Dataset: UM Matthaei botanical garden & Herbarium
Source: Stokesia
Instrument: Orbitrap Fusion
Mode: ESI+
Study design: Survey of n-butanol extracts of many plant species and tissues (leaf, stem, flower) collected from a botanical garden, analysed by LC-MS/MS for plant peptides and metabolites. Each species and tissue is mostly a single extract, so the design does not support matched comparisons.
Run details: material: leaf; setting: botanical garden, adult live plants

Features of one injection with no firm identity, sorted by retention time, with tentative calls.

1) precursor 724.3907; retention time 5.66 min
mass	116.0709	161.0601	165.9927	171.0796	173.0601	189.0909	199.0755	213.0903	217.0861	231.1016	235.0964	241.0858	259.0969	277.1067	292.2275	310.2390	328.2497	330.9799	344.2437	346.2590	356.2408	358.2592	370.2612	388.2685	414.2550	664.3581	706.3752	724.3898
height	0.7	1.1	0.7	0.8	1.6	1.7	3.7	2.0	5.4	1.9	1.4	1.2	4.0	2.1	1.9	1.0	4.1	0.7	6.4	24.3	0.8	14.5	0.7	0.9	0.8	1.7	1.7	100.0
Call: Ranked ion formulas (unconfirmed): C37H58NO13+, score 0.57. If C37H58NO13+: fragment formulas: 358.2592 C19H36NO5+, 346.2590 C18H36NO5+, 344.2437 C18H34NO5+, 328.2497 C18H34NO4+, 310.2390 C18H32NO3+, 292.2275 C18H30NO2+, 277.1067 C15H17O5+, 259.0969 C15H15O4+, 241.0858 C15H13O3+, 235.0964 C13H15O4+, 231.1016 C14H15O3+, 217.0861 C13H13O3+, 213.0903 C14H13O2+, 199.0755 C13H11O2+, 189.0909 C12H13O2+, 173.0601 C11H9O2+, 161.0601 C10H9O2+. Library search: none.

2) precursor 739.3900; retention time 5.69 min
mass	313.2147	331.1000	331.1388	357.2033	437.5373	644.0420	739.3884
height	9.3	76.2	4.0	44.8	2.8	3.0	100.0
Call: Ranked ion formulas (unconfirmed): C36H60NaO14+, score 0.10. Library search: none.

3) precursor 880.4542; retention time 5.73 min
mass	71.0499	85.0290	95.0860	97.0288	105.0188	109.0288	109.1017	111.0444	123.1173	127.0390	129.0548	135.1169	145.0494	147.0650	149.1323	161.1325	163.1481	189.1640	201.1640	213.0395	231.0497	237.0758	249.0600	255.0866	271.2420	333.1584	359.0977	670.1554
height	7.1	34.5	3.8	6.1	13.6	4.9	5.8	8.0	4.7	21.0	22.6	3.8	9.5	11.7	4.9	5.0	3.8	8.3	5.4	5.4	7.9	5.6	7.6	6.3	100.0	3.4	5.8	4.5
ion	C4H7O+	C4H5O2+	-	C5H5O2+	C3H5O4+	C6H5O2+	C8H13+	C6H7O2+	C9H15+	C6H7O3+	C6H9O3+	-	C6H9O4+	C6H11O4+	C11H17+	C12H17+	-	C14H21+	C15H21+	C9H9O6+	C9H11O7+	C12H13O5+	C9H13O8+	C12H15O6+	C20H31+	-	C15H19O10+	-
Call: Tentatively MalonylHexsose + Hexsose-deoxyHexose + C20H32, C=CC(C)(CCC=C(C)CCC=C(C)CCC=C(C)COC1OC(COC(=O)CC(=O)O)C(O)C(O)C1O)OC1OC(CO)C(OC2OC(C)C(O)C(O)C2O)C(O)C1O or a related isomer (C41H66O19, [M+NH4]+).

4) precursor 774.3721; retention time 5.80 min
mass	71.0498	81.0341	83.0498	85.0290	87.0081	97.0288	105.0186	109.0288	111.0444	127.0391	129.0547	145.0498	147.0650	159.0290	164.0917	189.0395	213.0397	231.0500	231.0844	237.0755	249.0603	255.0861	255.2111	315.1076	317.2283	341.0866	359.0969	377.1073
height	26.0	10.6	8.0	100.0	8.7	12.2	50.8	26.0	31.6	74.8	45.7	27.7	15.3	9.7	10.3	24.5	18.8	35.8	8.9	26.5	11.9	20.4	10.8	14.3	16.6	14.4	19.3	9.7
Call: Fragments with one fitting formula: 129.0547 C6H9O3+, 127.0391 C6H7O3+, 111.0444 C6H7O2+, 109.0288 C6H5O2+, 105.0186 C3H5O4+, 97.0288 C5H5O2+, 87.0081 C3H3O3+, 85.0290 C4H5O2+, 83.0498 C5H7O+, 81.0341 C5H5O+, 71.0498 C4H7O+. No confident formula. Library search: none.

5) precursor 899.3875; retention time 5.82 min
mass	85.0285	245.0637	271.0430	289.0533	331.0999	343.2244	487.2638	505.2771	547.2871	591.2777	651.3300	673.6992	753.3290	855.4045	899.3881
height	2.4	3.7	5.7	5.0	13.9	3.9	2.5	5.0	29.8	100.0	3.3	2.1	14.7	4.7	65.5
ion	-	-	C9H12NaO8+	C9H14NaO9+	C12H20NaO9+	-	-	C26H42NaO8+	C28H44NaO9+	-	-	-	C35H54NaO16+ loss of C6H10O4	-	precursor
Call: Ion formula probably C41H64NaO20+.

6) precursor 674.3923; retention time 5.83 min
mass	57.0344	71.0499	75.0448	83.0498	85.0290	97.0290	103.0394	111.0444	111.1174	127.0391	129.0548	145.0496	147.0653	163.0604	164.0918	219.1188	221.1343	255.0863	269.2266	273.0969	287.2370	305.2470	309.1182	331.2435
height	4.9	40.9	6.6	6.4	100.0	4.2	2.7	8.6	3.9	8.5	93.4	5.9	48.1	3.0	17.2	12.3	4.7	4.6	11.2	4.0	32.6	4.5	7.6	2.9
ion	C3H5O+	C4H7O+	C3H7O2+	C5H7O+	C4H5O2+	C5H5O2+	-	C6H7O2+	-	C6H7O3+	C6H9O3+	C6H9O4+	C6H11O4+	-	C6H14NO4+	-	-	C12H15O6+	C20H29+	-	C20H31O+	C20H33O2+	C12H21O9+	-
Call: Ion formula probably C28H61NNaO15+. This ion alone may not settle the call.

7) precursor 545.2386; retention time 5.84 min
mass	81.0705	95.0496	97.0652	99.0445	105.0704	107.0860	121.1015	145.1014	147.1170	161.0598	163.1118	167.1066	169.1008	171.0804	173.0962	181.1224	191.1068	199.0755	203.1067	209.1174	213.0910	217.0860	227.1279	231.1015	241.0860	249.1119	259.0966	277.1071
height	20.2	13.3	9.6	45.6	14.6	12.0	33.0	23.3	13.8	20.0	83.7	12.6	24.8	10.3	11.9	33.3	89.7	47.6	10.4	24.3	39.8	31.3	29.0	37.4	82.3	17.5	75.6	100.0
ion	C6H9+	C6H7O+	C6H9O+	C5H7O2+	C8H9+	C8H11+	C9H13+	C11H13+	C11H15+	C10H9O2+	C11H15O+	C10H15O2+	C13H13+	C12H11O+	C12H13O+	C11H17O2+	C12H15O2+	C13H11O2+	C13H15O2+	C12H17O3+	C14H13O2+	C13H13O3+	C12H19O4+	C14H15O3+	C15H13O3+	C14H17O4+	C15H15O4+	C15H17O5+
Call: Ion formula probably C29H37O10+.

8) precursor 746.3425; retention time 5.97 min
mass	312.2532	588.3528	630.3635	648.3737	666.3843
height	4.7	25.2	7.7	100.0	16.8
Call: Precursor loses SO3 to 666.3843. Ranked ion formulas (unconfirmed): C35H58NO12P2+, score 0.19. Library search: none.

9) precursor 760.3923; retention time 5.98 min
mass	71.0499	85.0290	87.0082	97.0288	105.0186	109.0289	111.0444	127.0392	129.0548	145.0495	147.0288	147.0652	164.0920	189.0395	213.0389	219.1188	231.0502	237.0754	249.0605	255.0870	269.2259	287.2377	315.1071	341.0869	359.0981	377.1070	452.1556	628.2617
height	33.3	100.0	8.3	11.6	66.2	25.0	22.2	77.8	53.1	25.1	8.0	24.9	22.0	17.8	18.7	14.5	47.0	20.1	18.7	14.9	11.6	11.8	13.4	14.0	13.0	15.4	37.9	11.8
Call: Fragments with one fitting formula: 129.0548 C6H9O3+, 127.0392 C6H7O3+, 111.0444 C6H7O2+, 109.0289 C6H5O2+, 105.0186 C3H5O4+, 97.0288 C5H5O2+, 87.0082 C3H3O3+, 85.0290 C4H5O2+, 71.0499 C4H7O+. No confident formula. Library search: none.

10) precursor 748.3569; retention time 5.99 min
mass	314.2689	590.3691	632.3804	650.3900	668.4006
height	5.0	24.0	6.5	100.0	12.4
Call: Precursor loses SO3 to 668.4006. Ranked ion formulas (unconfirmed): C35H60NO12P2+, score 0.10. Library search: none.

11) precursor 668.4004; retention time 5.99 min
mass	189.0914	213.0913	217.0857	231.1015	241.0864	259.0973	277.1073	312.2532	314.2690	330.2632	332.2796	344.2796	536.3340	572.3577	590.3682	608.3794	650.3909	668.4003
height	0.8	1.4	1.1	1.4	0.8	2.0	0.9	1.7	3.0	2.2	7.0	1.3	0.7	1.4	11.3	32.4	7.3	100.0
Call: Precursor loses H2O to 650.3909, C2H4O2 to 608.3794. Ranked ion formulas (unconfirmed): C35H58NO11+, score 0.86. If C35H58NO11+: fragments: 650.3909 C35H56NO10+, 608.3794 C33H54NO9+, 590.3682 C33H52NO8+, 572.3577 C33H50NO7+, 344.2796 C19H38NO4+, 332.2796 C18H38NO4+, 330.2632 C18H36NO4+, 314.2690 C18H36NO3+, 312.2532 C18H34NO3+, 259.0973 C15H15O4+, 231.1015 C14H15O3+, 213.0913 C14H13O2+. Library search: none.

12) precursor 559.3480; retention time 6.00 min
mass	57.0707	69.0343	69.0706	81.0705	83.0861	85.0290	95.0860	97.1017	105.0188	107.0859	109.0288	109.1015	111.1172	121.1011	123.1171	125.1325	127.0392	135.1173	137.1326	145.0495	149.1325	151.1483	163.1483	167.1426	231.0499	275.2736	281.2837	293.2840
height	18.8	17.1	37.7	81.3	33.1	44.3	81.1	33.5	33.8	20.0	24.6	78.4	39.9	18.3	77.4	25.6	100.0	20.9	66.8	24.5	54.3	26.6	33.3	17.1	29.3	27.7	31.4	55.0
ion	C4H9+	C4H5O+	C5H9+	C6H9+	C6H11+	C4H5O2+	C7H11+	C7H13+	C3H5O4+	C8H11+	C6H5O2+	C8H13+	C8H15+	C9H13+	C9H15+	C9H17+	C6H7O3+	C10H15+	C10H17+	C6H9O4+	C11H17+	C11H19+	C12H19+	C11H19O+	C9H11O7+	C20H35+	C19H37O+	C20H37O+
Call: Ion formula probably C29H51O10+.

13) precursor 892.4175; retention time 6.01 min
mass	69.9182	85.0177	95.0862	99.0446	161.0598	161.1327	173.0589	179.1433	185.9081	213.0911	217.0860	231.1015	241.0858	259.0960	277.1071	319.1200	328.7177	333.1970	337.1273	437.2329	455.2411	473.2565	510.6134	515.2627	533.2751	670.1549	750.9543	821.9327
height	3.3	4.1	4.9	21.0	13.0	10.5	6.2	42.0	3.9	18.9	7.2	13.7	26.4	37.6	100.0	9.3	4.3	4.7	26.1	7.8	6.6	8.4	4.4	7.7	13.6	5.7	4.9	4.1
ion	-	-	C7H11+	C5H7O2+	C10H9O2+	C12H17+	C11H9O2+	C12H19O+	-	C14H13O2+	C13H13O3+	C14H15O3+	C15H13O3+	C15H15O4+	C15H17O5+	-	-	-	C17H21O7+	C27H33O5+	C27H35O6+	-	-	C29H39O8+	C29H41O9+	-	-	-
Call: Ion formula probably C41H66NO20+.

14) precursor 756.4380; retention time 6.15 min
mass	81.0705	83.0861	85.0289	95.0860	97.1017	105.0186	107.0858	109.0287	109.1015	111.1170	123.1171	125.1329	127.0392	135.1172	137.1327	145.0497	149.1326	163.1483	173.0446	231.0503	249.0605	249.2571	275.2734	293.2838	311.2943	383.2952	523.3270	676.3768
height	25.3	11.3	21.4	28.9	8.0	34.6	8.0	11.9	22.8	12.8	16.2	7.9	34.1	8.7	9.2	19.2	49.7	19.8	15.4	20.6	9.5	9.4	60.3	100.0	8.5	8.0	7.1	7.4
ion	C6H9+	C6H11+	C4H5O2+	C7H11+	C7H13+	C3H5O4+	C8H11+	C6H5O2+	C8H13+	C8H15+	C9H15+	C9H17+	C6H7O3+	C10H15+	C10H17+	C6H9O4+	C11H17+	C12H19+	C7H9O5+	C9H11O7+	C9H13O8+	C18H33+	C20H35+	C20H37O+	C20H39O2+	C26H39O2+	-	C29H58NO16+ loss of C6H8
Call: Ion formula probably C35H66NO16+.

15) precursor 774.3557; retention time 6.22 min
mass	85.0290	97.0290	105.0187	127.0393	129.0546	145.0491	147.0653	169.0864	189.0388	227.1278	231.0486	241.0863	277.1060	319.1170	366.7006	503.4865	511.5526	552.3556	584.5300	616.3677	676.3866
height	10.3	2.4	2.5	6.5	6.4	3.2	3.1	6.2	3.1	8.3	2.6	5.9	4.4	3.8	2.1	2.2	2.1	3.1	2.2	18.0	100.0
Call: Fragments with one fitting formula: 127.0393 C6H7O3+, 85.0290 C4H5O2+. No confident formula. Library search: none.
